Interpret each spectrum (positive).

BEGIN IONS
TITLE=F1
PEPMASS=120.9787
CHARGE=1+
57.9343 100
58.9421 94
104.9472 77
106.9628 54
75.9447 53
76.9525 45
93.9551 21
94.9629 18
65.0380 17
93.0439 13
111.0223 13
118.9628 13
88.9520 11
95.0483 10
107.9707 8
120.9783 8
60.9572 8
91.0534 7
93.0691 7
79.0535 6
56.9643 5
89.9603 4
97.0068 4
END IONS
Reads as inorganic or metal-containing ion. RT 14.1 min.

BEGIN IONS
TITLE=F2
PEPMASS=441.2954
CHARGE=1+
441.2953 100 precursor
315.1553 11 C17H24NaO4+
187.0118 3
71.0844 2 C5H11+
119.0853 2 C9H11+
END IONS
C26H42NaO4+; most likely C26H42O4 as [M+Na]+. No structure assigned. Class: Benzene and substituted derivatives. RT 14.1 min.
Possible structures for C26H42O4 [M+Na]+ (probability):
  Diisononyl phthalate, CC(C)CCCCCCOC(=O)c1ccccc1C(=O)OCCCCCCC(C)C (37%)
  bis(2,5-dimethylheptyl) benzene-1,2-dicarboxylate, CCC(C)CCC(C)COC(=O)c1ccccc1C(=O)OCC(C)CCC(C)CC (6%)
  Bis(3,5,5-trimethylhexyl) phthalate, CC(CCOC(=O)c1ccccc1C(=O)OCCC(C)CC(C)(C)C)CC(C)(C)C (6%)
  bis(2-ethylheptyl) benzene-1,2-dicarboxylate, CCCCCC(CC)COC(=O)c1ccccc1C(=O)OCC(CC)CCCCC (6%)
  bis(2-methyloctyl) benzene-1,2-dicarboxylate, CCCCCCC(C)COC(=O)c1ccccc1C(=O)OCC(C)CCCCCC (5%)
  not listed (40%)

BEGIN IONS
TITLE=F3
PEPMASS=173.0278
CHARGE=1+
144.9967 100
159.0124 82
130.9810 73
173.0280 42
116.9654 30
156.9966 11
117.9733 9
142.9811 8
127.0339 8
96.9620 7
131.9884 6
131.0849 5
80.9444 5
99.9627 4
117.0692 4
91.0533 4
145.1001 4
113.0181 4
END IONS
Reads as inorganic or metal-containing ion. This scan alone may not settle the call. RT 14.1 min.

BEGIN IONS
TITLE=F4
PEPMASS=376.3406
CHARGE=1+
57.0693 100 C4H9+
341.3033 86 C21H41O3+ (H2O + NH3 lost)
71.0848 77 C5H11+
95.0846 53 C7H11+
85.1003 45 C6H13+
81.0690 32 C6H9+
109.1002 31 C8H13+
97.1003 30 C7H13+
83.0846 26 C6H11+
267.2669 25 C18H35O+
67.0535 17 C5H7+
123.1158 15 C9H15+
69.0692 15 C5H9+
111.1158 13 C8H15+
285.2774 10 C18H37O2+ (C3H9NO2 lost)
137.1314 8 C10H17+
57.0329 7 C3H5O+
55.0537 7 C4H7+
249.2564 6 C18H33+
99.1159 5 C7H15+
END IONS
A weak lead: MG 18:0, C21H42O4, [M+NH4]+. RT 14.1 min.

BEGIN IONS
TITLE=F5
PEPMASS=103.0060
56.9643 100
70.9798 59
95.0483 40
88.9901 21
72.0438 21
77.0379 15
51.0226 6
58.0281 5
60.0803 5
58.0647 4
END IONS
Reads as calcium adduct ion (CaC2H7O2+). RT 14.2 min.

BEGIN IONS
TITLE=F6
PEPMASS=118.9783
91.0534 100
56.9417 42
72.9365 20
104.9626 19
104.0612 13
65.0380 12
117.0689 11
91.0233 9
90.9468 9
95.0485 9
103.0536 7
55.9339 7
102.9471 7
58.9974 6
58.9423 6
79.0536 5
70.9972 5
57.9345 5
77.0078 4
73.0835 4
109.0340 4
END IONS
Reads as iron adduct ion (FeC2H7O2+). RT 14.2 min.

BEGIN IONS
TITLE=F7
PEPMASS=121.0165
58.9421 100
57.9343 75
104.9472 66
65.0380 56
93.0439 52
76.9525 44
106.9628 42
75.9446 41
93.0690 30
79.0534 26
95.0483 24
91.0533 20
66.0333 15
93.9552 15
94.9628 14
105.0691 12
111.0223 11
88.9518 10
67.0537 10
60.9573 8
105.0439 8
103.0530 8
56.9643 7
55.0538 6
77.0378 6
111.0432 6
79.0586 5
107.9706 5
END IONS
Reads as inorganic or metal-containing ion. RT 14.2 min.

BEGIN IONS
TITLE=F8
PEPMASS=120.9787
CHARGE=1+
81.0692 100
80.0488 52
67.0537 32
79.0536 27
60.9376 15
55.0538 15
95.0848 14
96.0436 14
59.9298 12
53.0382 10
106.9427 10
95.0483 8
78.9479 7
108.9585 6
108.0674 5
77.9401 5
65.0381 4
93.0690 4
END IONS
Reads as inorganic or metal-containing ion. This scan alone may not settle the call. RT 14.2 min.

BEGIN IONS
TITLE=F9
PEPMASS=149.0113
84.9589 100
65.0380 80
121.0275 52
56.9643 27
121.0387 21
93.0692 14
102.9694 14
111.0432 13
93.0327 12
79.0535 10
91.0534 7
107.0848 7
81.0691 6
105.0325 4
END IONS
Reads as calcium adduct ion (CaC3H9O4+). This scan alone may not settle the call. RT 14.2 min.

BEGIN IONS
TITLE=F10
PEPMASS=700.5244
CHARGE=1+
338.2751 100
337.2718 81 C21H37O3+
81.0690 28 C6H9+
67.0535 27 C5H7+
95.0845 23 C7H11+
69.0691 22 C5H9+
364.2593 21
365.2630 17
266.2826 16 C18H36N+
55.0536 14 C4H7+
83.0845 12 C6H11+
267.2859 12
109.1000 11 C8H13+
97.1002 9 C7H13+
57.0328 7 C3H5O+
93.0688 7 C7H9+
123.1157 6 C9H15+
121.1000 6 C9H13+
79.0535 5 C6H7+
107.0842 5 C8H11+
133.1003 4 C10H13+
184.0719 4 C5H15NO4P+
57.0693 4 C4H9+
82.0722 4
END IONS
The ion is C39H75NO7P+. Class: Glycerophospholipids. RT 14.2 min.

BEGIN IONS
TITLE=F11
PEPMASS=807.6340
184.0723 100
146.9808 90 C2H5NaO4P+
86.0958 50 C5H12N+
624.4998 26
124.9989 8
71.0724 7
57.0695 6 C4H9+
81.0693 6 C6H9+
95.0848 6 C7H11+
87.0992 6
67.0537 5 C5H7+
748.4899 5
93.0693 5 C7H9+
602.5190 5
147.9845 5
71.0850 4 C5H11+
END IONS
Best ion formula, uncertain: C45H89N2NaO6P+. This scan alone may not settle the call. RT 14.2 min.

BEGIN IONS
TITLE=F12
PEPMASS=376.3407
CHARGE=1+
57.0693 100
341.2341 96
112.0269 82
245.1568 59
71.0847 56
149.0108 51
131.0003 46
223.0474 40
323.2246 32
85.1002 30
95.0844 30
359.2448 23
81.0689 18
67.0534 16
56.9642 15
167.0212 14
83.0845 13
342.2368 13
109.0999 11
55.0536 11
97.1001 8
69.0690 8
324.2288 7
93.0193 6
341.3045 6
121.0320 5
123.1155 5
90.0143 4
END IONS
A weak lead: MG 18:0, C21H42O4, [M+NH4]+. Some main peaks are unassigned, so the spectrum may be mixed. RT 14.2 min.

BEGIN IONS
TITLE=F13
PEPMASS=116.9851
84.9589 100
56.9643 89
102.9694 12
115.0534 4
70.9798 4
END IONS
Reads as inorganic or metal-containing ion. RT 14.2 min.

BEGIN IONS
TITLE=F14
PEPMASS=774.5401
184.0724 100 C5H15NO4P+
185.0755 25
146.9808 23
86.0956 14 C5H12N+
186.0768 11
124.9989 8 C2H6O4P+
650.5203 5 C39H73NO4P+
END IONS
C45H77NO7P+; most likely C45H76NO7P as [M+H]+. No structure assigned. This scan alone may not settle the call. RT 14.3 min.

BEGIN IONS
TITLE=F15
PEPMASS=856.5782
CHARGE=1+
146.9808 100 C2H5NaO4P+
86.0956 67 C5H12N+
673.5129 42
184.0723 40
95.0847 10 C7H11+
81.0692 10 C6H9+
71.0724 9
67.0537 8 C5H7+
797.5143 8
91.0535 8 C7H7+
79.0535 7 C6H7+
93.0690 6 C7H9+
651.5335 6
83.0849 6 C6H11+
55.0538 6 C4H7+
69.0692 5 C5H9+
105.0690 5 C8H9+
185.0750 5
856.5704 5 precursor
135.1164 4 C10H15+
121.1003 4 C9H13+
END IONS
C48H84NNaO8P+; most likely C48H84NO8P as [M+Na]+. No structure assigned. Class: Glycerophospholipids. RT 14.3 min.

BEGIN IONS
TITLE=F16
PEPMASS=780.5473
184.0724 100 C5H15NO4P+
104.1061 65 C5H14NO+
146.9809 46
86.0956 34 C5H12N+
132.1011 14 C6H14NO2+
60.0802 8 C3H10N+
124.9989 7 C2H6O4P+
95.0846 7 C7H11+
597.5511 5
81.0694 4 C6H9+
73.0278 4 C3H5O2+
END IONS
A weak lead: PC 36:5, C44H78NO8P, [M+H]+. RT 14.3 min.

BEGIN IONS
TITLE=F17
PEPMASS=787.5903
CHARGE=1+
184.0724 100
185.0756 34
186.0768 22
86.0956 18 C5H12N+
124.9989 10
60.0802 5 C3H10N+
87.0990 4
END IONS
Best ion formula, uncertain: C41H85N2NaO8P+. This ion alone may not settle the call. RT 14.3 min.

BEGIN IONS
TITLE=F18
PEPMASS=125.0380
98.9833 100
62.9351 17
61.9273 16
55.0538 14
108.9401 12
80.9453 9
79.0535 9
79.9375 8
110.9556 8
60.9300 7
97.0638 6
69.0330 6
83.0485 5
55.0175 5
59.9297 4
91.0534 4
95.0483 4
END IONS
No formula scored well. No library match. RT 14.3 min.

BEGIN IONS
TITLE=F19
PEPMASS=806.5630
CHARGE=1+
184.0724 100 C5H15NO4P+
86.0956 30 C5H12N+
146.9808 19
124.9989 9 C2H6O4P+
625.5079 7
71.0723 4
END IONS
Probably PC 38:6, C46H80NO8P, as [M+H]+. RT 14.3 min.

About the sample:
Sample origin: Homo sapiens
MS platform: Orbitrap Fusion Lumos
Method: C18 HSS T3, positive mode
Material: plasma (NIST SRM 1950)
Extract: cold ethanol protein precipitation
Dataset: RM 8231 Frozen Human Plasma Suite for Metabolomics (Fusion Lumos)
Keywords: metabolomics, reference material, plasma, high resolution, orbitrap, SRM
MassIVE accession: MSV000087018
